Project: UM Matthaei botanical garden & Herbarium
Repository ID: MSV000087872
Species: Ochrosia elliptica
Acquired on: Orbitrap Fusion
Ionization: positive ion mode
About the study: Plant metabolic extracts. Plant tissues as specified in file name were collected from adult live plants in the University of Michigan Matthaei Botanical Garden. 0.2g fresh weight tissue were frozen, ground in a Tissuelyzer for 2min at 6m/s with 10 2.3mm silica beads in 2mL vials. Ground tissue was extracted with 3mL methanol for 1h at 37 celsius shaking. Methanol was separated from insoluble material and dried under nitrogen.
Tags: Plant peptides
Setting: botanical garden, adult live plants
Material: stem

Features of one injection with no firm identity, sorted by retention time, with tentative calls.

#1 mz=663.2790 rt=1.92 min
645.2646  100 C32H41N2O12+ loss of H2O; 465.2010  73 C26H29N2O6+; 627.2535  45 C32H39N2O11+ loss of 2 H2O; 513.2233  33 C27H33N2O8+; 447.1933  17; 663.2773  14 C32H43N2O13+ precursor; 609.2476  12 C32H37N2O10+ loss of 3 H2O; 351.1726  9; 337.0648  7; 319.1454  7 C20H19N2O2+; 105.0703  6 C8H9+; 329.1128  5 C17H17N2O5+; 483.2155  5; 155.9242  5
Interpretation: Tentative composition C32H43N2O13+.

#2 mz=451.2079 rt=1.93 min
451.2070  100 C22H31N2O8+ precursor; 433.1955  40 C22H29N2O7+ loss of H2O; 223.1075  23 C11H15N2O3+; 127.0754  18 C7H11O2+; 205.0975  9 C11H13N2O2+; 169.0857  9 C9H13O3+; 58.0660  7 C3H8N+; 155.0702  7 C8H11O3+; 415.1847  6 C22H27N2O6+ loss of 2 H2O; 289.1198  5 C15H17N2O4+; 211.0963  4 C11H15O4+; 151.0748  4 C9H11O2+; 81.0707  4 C6H9+; 397.1710  3
Interpretation: Tentative composition C22H31N2O8+.

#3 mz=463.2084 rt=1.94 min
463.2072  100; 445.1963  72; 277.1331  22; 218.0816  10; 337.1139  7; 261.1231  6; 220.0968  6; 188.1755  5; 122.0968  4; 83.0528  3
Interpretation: By mass alone: 122.0968 C8H12N+.

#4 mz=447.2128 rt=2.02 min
447.2145  100 C23H31N2O7+ precursor; 430.2106  30 C23H30N2O6+•; 225.1358  13 C12H19NO3+•; 122.0968  8 C8H12N+; 224.1291  6 C12H18NO3+; 337.0393  5; 218.0813  4 C12H12NO3+; 327.1714  3 C19H23N2O3+; 429.2056  3; 162.0087  3; 124.1677  2; 232.9749  2
Interpretation: Tentative composition C23H31N2O7+.

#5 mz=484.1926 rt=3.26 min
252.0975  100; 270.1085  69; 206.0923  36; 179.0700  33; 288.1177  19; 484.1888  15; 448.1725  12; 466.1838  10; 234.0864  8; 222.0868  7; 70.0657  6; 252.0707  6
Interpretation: Mass differences fit H2O to 466.1838, 2 H2O to 448.1725. By mass alone: 70.0657 C4H8N+. Ranked ion formulas (unconfirmed): C24H31NNaO8+ 0.34; C21H30N3O10+ 0.22.

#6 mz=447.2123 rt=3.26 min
447.2137  100 C23H31N2O7+ precursor; 430.2086  24 C23H30N2O6+•; 122.0970  16 C8H12N+; 224.1293  12 C12H18NO3+; 337.0074  7; 336.9704  5; 327.1705  4 C19H23N2O3+; 85.0915  4; 247.8601  3; 82.8838  3; 346.0586  3; 278.9598  3; 82.9461  3; 68.8923  3
Interpretation: Tentative composition C23H31N2O7+. This scan alone may not settle the call.

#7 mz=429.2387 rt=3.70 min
429.2410  100 C24H33N2O5+ precursor; 397.2120  34 C23H29N2O4+ loss of CH4O; 411.1919  10; 354.1698  6 C21H24NO4+ loss of C3H9NO; 204.1019  2 C12H14NO2+; 386.1981  2 C22H28NO5+ loss of C2H5N
Interpretation: Tentative composition C24H33N2O5+.

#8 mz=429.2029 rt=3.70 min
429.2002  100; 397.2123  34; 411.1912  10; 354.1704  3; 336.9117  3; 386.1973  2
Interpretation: Tentative composition C23H29N2O6+. This scan alone may not settle the call.

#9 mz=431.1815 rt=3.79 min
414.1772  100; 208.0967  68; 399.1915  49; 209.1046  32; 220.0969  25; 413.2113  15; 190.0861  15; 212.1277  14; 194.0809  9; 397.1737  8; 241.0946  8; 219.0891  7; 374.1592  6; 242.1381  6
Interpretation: Ranked ion formulas (unconfirmed): C22H27N2O7+ 0.68. If right, neutral C22H26N2O7, [M+H]+. If C22H27N2O7+: main product ions: 374.1592 C20H24NO6+, 242.1381 C12H20NO4+, 220.0969 C12H14NO3+, 212.1277 C11H18NO3+, 208.0967 C11H14NO3+, 194.0809 C10H12NO3+, 190.0861 C11H12NO2+.

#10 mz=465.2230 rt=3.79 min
465.2242  100 C23H33N2O8+ precursor; 237.1230  30 C12H17N2O3+; 169.0857  12 C9H13O3+; 219.1131  12 C12H15N2O2+; 155.0702  9 C8H11O3+; 272.1490  8 C13H22NO5+; 448.1524  7; 211.0963  6 C11H15O4+; 197.0804  5 C10H13O4+; 336.8654  5; 151.0753  5 C9H11O2+; 336.8996  4; 336.8308  4; 176.0702  3 C10H10NO2+
Interpretation: Tentative composition C23H33N2O8+. This ion alone may not settle the call.

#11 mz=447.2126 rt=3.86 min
447.2129  100 C23H31N2O7+ precursor; 430.2095  18 C23H30N2O6+•; 122.0965  17 C8H12N+; 224.1279  16 C12H18NO3+; 327.1702  8 C19H23N2O3+; 429.2029  3 C23H29N2O6+ loss of H2O; 174.0915  2 C11H12NO+; 218.0811  2 C12H12NO3+; 206.0812  2 C11H12NO3+; 162.0914  2 C10H12NO+; 194.1175  2 C11H16NO2+; 225.1351  1; 413.2086  1; 219.0887  1
Interpretation: Tentative composition C23H31N2O7+.

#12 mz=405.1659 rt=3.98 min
387.1546  100 C20H23N2O6+ loss of H2O; 405.1649  83 C20H25N2O7+ precursor; 361.1754  31 C19H25N2O5+ loss of CO2; 343.1654  5 C19H23N2O4+ loss of CH2O3
Interpretation: Tentative composition C20H25N2O7+.

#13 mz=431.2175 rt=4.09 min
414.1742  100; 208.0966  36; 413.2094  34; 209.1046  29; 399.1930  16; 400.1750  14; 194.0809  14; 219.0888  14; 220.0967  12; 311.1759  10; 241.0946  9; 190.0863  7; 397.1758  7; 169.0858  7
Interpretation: Mass differences fit CH5N to 400.1750, CH4O to 399.1930.

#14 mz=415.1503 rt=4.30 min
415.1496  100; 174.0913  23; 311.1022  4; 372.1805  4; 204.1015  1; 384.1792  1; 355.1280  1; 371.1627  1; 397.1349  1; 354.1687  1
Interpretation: Ranked ion formulas (unconfirmed): C21H23N2O7+ 0.57. If right, neutral C21H22N2O7, [M+H]+. If C21H23N2O7+: fragment formulas: 355.1280 C19H19N2O5+, 311.1022 C17H15N2O4+, 204.1015 C12H14NO2+, 174.0913 C11H12NO+.

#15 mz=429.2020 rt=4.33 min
429.2020  100 C23H29N2O6+ precursor; 411.1915  50 C23H27N2O5+ loss of H2O; 190.0861  16 C11H12NO2+; 58.0658  12 C3H8N+; 311.1023  9 C17H15N2O4+; 397.1761  9 C22H25N2O5+ loss of CH4O; 379.1665  8 C22H23N2O4+ loss of CH6O2; 98.0967  6 C6H12N+; 195.0651  4 C10H11O4+; 72.0814  4 C4H10N+; 226.1076  3 C11H16NO4+; 358.1649  3 C20H24NO5+ loss of C3H5NO; 174.0911  3 C11H12NO+; 210.1118  3 C11H16NO3+
Interpretation: Likely formula C23H28N2O6 ([M+H]+, ion C23H29N2O6+).

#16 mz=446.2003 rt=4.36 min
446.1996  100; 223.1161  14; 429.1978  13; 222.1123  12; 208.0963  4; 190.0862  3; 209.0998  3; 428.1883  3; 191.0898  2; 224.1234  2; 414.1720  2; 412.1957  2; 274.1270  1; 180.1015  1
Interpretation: Ranked ion formulas (unconfirmed): C24H32NO5S+ 0.42.

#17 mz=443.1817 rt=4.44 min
204.1017  100 C12H14NO2+; 443.1787  44 C23H27N2O7+ precursor; 400.1757  5 C22H26NO6+ loss of HNCO; 425.1674  5; 341.1127  5 C18H17N2O5+; 341.1502  4 C19H21N2O4+
Interpretation: Tentative composition C23H27N2O7+. This scan alone may not settle the call.

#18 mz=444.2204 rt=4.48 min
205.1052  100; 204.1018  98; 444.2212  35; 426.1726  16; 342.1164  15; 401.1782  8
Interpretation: Ranked ion formulas (unconfirmed): C25H34NO4S+ 0.48.

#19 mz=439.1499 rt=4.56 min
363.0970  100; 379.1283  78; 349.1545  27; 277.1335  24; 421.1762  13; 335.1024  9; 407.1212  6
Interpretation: Mass differences fit C2H4O2 to 379.1283. Ranked ion formulas (unconfirmed): C23H23N2O7+ 0.69. If right, neutral C23H22N2O7, [M+H]+. If C23H23N2O7+: fragments: 379.1283 C21H19N2O5+, 363.0970 C20H15N2O5+, 349.1545 C21H21N2O3+, 335.1024 C19H15N2O4+, 277.1335 C18H17N2O+.

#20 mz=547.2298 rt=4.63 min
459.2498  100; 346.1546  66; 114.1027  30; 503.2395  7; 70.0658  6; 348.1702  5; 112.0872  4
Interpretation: By mass alone: 114.1027 C5H12N3+, 70.0658 C4H8N+.

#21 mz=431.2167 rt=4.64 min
431.2201  100 C23H31N2O6+ precursor; 414.2137  85 C23H30N2O5+•; 413.2097  35 C23H29N2O5+ loss of H2O; 399.1891  21; 190.0861  15 C11H12NO2+; 218.0813  9 C12H12NO3+; 222.1124  8 C12H16NO3+; 214.1100  8; 219.0847  7; 383.1970  7 C22H27N2O4+ loss of CH4O2; 381.1802  6 C22H25N2O4+ loss of CH6O2; 174.0922  4 C11H12NO+; 220.0868  4; 188.0706  4 C11H10NO2+
Interpretation: Likely formula C23H30N2O6 ([M+H]+, ion C23H31N2O6+).
Ranked candidates for C23H30N2O6 [M+H]+: COC(=O)C1C2CC3c4[nH]c5cc(OC)ccc5c4CC[N+]3([O-])CC2CC(O)C1OC (in silico), p=10%; other, p=90%

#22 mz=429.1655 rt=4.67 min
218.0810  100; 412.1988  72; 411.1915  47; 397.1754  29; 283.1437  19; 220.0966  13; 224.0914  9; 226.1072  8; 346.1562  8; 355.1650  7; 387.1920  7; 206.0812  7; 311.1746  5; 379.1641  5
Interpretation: Tentative composition C22H25N2O7+.

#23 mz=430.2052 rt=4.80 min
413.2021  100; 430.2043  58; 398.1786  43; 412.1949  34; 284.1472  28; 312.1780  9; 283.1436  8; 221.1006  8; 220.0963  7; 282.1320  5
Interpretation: Mass differences fit H2O to 412.1949, CH4O to 398.1786, C6H10O4 to 284.1472.

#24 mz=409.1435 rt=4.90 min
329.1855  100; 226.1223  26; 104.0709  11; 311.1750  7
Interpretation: Mass differences fit SO3 to 329.1855. By mass alone: 104.0709 C4H10NO2+. Ranked ion formulas (unconfirmed): C19H25N2O6S+ 0.32.

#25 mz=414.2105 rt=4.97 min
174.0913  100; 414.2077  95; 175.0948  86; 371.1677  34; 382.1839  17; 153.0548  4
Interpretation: Composition C23H29N2O5+; not identified further. The selected precursor is its M+1 isotope peak.

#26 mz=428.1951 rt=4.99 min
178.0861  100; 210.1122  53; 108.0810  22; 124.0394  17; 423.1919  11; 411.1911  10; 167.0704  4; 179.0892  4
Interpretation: By mass alone: 124.0394 C6H6NO2+, 108.0810 C7H10N+. Ranked ion formulas (unconfirmed): C17H34NO9S+ 0.21.

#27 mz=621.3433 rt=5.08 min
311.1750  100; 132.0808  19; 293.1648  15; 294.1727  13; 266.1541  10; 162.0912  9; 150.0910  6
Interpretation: Tentative composition C35H50NaO8+. This ion alone may not settle the call.

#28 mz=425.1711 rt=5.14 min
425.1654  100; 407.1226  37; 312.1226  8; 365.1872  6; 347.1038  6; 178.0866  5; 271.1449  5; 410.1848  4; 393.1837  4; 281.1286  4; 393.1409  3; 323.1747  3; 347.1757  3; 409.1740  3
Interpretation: Tentative composition C23H25N2O6+. This scan alone may not settle the call.

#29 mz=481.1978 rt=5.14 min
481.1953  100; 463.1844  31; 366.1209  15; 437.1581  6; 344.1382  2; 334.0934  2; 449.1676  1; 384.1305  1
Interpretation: Ranked ion formulas (unconfirmed): C26H29N2O7+ 0.65. If right, neutral C26H28N2O7, [M+H]+. If C26H29N2O7+: assigned ions: 463.1844 C26H27N2O6+, 437.1581 C25H25O7+, 334.0934 C16H16NO7+.
